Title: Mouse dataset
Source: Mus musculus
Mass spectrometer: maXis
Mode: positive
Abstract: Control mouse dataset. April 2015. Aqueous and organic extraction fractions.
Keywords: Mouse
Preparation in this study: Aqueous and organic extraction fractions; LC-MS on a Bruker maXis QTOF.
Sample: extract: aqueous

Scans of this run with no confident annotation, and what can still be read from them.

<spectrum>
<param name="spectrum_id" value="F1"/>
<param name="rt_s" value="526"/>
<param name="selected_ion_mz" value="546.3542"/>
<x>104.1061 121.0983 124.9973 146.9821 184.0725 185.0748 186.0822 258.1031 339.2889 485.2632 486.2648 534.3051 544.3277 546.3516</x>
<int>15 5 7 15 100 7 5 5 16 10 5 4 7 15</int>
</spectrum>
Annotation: Probably LPC 20:3, C28H52NO7P, as [M+H]+. This scan alone may not settle the call. Confidence 0.71.
Peak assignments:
m/z 104.1061 C5H14NO+
m/z 184.0725 C5H15NO4P+
m/z 339.2889 C21H39O3+
m/z 546.3516 C28H53NO7P+ precursor

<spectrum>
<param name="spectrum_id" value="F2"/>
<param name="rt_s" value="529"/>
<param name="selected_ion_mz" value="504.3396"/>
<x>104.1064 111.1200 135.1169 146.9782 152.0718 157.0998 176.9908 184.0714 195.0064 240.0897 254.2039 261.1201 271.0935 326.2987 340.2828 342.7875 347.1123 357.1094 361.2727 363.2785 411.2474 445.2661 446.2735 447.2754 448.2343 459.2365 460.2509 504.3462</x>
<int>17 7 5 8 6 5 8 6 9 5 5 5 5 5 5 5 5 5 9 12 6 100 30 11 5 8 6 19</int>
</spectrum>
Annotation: Tentatively the lipid LPC O-16:0 (C24H52NO6P, [M+Na]+). Confidence 0.56.
Peak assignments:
m/z 104.1064 C5H14NO+
m/z 135.1169 C10H15+
m/z 157.0998 C12H13+
m/z 176.9908 C3H7NaO5P+
m/z 361.2727 C23H37O3+
m/z 445.2661 C21H43NaO6P+ loss of C3H9N
m/z 504.3462 C24H52NNaO6P+ precursor

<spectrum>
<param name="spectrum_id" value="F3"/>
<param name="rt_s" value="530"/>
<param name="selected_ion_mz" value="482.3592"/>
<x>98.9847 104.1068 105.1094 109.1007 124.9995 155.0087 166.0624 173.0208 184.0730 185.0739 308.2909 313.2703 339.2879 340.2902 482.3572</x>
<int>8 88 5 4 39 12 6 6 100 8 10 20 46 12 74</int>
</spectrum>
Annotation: Probably LPC O-16:0, C24H52NO6P, as [M+H]+. Confidence 0.72.
Peak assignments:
m/z 98.9847 H4O4P+
m/z 104.1068 C5H14NO+
m/z 109.1007 C8H13+
m/z 124.9995 C2H6O4P+
m/z 166.0624 C5H13NO3P+
m/z 173.0208 C3H10O6P+
m/z 184.0730 C5H15NO4P+
m/z 339.2879 C21H39O3+
m/z 482.3572 C24H53NO6P+ precursor

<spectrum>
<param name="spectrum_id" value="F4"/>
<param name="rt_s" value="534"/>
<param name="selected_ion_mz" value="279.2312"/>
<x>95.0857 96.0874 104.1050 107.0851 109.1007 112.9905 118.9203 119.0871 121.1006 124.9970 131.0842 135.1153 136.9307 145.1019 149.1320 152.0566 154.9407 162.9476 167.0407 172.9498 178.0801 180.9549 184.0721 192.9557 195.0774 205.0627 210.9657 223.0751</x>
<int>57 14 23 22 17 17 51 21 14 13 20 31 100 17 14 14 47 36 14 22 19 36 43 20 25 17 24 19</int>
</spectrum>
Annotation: Fragments with one fitting formula: 149.1320 C11H17+, 121.1006 C9H13+, 109.1007 C8H13+, 107.0851 C8H11+, 95.0857 C7H11+. No formula scored well. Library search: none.

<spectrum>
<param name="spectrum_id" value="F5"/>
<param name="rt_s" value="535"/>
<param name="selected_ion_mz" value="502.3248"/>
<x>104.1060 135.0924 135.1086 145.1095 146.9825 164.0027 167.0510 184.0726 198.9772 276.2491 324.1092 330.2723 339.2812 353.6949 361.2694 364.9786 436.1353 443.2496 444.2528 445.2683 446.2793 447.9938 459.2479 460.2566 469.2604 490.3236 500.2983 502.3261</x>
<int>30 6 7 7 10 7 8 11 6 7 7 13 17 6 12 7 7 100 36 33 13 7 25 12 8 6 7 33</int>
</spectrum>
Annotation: Tentatively the lipid LPC O-16:1 (C24H50NO6P, [M+Na]+). Confidence 0.59.
Peak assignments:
m/z 104.1060 C5H14NO+
m/z 443.2496 C21H41NaO6P+ loss of C3H9N
m/z 445.2683 C21H43NaO6P+ loss of C3H7N
m/z 502.3261 C24H50NNaO6P+ precursor

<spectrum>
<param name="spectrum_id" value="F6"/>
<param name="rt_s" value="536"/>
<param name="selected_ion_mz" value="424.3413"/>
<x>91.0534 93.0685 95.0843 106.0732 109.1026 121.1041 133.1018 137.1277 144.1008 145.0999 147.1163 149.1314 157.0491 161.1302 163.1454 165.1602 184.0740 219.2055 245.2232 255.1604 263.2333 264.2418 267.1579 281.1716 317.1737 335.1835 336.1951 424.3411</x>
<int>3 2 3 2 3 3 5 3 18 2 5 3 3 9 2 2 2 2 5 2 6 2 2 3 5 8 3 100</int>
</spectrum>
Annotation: Tentative composition C25H46NO4+. This scan alone may not settle the call.

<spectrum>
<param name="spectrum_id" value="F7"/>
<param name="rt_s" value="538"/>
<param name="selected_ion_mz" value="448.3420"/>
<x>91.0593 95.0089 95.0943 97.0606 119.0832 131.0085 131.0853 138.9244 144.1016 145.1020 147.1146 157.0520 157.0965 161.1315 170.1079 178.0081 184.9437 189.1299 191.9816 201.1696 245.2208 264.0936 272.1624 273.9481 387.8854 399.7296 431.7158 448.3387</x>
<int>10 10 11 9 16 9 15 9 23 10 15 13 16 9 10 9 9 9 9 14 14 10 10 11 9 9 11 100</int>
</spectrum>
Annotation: Tentative composition C27H46NO4+.

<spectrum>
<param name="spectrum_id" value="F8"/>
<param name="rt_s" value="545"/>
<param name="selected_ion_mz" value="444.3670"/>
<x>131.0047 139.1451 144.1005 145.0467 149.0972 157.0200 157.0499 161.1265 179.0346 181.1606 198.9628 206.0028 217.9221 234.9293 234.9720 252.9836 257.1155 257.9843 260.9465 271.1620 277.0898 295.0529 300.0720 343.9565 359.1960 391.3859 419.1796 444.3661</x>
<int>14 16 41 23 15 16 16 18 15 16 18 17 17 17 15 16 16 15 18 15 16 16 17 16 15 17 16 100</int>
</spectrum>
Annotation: Tentative composition C25H50NO5+. Much of the strong signal is not assigned to this ion.

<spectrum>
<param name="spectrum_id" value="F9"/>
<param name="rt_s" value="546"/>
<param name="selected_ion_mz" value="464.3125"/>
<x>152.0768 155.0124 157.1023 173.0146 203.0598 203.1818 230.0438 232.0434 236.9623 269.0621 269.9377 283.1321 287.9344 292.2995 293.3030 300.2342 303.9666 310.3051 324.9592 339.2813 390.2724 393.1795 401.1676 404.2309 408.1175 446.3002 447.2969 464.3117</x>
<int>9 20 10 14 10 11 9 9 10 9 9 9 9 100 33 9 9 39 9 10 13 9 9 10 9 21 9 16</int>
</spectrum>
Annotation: Tentatively the lipid LPE O-18:2 (C23H46NO6P, [M+H]+). Confidence 0.59.
Peak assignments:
m/z 292.2995 C20H38N+
m/z 446.3002 C23H45NO5P+ loss of H2O
m/z 464.3117 C23H47NO6P+ precursor

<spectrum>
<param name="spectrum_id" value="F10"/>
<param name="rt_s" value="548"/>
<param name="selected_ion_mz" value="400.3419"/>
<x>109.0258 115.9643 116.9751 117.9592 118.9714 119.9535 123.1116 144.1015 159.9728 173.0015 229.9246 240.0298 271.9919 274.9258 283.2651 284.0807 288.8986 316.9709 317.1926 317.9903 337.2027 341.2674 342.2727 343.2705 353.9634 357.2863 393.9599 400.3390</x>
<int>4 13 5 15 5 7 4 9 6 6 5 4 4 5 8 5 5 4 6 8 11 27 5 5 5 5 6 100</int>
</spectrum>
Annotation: Tentative composition C23H46NO4+.

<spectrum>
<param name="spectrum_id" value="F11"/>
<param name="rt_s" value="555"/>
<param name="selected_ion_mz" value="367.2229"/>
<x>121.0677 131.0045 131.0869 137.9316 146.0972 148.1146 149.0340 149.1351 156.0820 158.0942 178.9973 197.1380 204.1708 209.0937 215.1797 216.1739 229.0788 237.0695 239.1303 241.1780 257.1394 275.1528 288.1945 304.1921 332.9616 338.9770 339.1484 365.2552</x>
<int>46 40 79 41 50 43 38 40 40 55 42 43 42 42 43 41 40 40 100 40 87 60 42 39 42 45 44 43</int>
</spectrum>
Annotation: Tentative composition C24H31O3+. This scan alone may not settle the call. Much of the strong signal is not assigned to this ion.

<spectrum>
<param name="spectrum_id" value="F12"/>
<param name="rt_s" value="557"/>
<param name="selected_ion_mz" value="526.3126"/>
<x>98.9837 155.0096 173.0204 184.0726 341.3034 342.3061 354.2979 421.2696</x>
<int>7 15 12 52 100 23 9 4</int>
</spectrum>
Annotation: Tentatively the lipid LPS 18:0 (C24H48NO9P, [M+H]+). Confidence 0.57.
Peak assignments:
m/z 98.9837 H4O4P+
m/z 155.0096 C3H8O5P+
m/z 173.0204 C3H10O6P+
m/z 184.0726 C5H15NO4P+
m/z 341.3034 C21H41O3+
m/z 354.2979 C21H40NO3+
m/z 421.2696 C21H42O6P+

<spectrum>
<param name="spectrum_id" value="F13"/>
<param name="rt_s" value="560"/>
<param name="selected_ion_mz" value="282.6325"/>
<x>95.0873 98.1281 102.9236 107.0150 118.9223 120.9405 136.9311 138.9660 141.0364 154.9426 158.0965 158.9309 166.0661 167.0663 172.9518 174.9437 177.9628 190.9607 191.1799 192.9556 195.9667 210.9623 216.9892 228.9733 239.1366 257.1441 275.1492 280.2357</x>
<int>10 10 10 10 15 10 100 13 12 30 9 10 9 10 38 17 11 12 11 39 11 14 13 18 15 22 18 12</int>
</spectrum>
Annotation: Reads as inorganic or metal-containing ion. This scan alone may not settle the call. Confidence 0.76.

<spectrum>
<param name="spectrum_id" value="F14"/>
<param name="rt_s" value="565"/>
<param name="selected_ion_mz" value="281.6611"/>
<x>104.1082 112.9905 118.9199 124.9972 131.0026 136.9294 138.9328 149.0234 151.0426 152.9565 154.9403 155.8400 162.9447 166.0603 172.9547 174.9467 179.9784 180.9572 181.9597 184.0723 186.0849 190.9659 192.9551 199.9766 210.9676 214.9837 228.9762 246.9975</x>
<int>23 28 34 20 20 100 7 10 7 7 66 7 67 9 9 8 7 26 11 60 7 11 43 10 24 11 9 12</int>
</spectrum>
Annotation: Reads as inorganic or metal-containing ion. Confidence 0.80.

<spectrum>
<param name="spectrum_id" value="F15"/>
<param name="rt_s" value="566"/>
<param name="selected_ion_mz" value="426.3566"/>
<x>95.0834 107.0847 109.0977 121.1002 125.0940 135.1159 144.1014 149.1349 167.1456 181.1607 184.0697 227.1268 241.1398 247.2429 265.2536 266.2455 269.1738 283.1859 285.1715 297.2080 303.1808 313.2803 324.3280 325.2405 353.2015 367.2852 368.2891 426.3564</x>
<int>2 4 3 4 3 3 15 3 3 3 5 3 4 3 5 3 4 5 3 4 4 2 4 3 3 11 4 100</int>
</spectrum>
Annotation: Neutral losses: C3H9N to 367.2852. Fragments with one fitting formula: 135.1159 C10H15+, 121.1002 C9H13+, 107.0847 C8H11+. No formula scored well. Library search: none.

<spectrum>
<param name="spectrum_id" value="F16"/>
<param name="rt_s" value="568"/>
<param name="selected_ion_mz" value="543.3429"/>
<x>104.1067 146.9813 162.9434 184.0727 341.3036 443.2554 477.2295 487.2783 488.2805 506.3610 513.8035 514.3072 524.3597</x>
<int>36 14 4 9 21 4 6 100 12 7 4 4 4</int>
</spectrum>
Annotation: Neutral losses: C4H8 to 487.2783. Fragments with one fitting formula: 104.1067 C5H14NO+. Commonly read as 104.1067 (choline), though other structures fit. No formula scored well. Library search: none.

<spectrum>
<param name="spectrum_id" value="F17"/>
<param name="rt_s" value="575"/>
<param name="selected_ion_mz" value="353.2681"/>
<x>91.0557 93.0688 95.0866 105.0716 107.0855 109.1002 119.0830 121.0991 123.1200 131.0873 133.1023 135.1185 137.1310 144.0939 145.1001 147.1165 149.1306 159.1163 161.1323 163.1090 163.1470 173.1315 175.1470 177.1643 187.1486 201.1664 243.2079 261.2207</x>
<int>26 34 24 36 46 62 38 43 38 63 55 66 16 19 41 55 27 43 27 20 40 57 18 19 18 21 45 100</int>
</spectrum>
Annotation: Ion C21H37O4+, likely [M+H]+ of C21H36O4; structure open.

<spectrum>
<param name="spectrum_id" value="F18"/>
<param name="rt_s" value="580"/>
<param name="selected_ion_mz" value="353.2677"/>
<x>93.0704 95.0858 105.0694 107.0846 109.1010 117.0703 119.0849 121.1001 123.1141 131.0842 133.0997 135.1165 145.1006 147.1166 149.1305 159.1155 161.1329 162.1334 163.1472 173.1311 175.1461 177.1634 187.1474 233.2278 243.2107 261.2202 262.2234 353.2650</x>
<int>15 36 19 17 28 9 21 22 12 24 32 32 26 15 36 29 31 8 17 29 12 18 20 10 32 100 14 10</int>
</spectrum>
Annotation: Tentatively the lipid MG 18:3 (C21H36O4, [M+H]+). Confidence 0.51.
Peak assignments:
m/z 93.0704 C7H9+
m/z 95.0858 C7H11+
m/z 105.0694 C8H9+
m/z 107.0846 C8H11+
m/z 109.1010 C8H13+
m/z 117.0703 C9H9+
m/z 119.0849 C9H11+
m/z 121.1001 C9H13+
m/z 131.0842 C10H11+
m/z 135.1165 C10H15+
m/z 145.1006 C11H13+
m/z 147.1166 C11H15+
m/z 159.1155 C12H15+
m/z 161.1329 C12H17+
m/z 163.1472 C12H19+
m/z 173.1311 C13H17+
m/z 177.1634 C13H21+
m/z 187.1474 C14H19+
m/z 243.2107 C18H27+
m/z 261.2202 C18H29O+ loss of C3H8O3
m/z 353.2650 C21H37O4+ precursor

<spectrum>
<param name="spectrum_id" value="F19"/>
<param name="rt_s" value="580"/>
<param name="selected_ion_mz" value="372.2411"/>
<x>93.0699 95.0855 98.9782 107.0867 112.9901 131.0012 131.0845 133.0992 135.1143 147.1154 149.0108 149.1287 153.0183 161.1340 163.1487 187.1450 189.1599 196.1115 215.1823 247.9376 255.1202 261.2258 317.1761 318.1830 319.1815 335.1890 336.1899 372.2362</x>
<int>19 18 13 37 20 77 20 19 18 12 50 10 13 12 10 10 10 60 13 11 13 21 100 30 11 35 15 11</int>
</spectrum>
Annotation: Tentative composition C23H35NOP+. Possibly formed in the source. Much of the strong signal is not assigned to this ion.
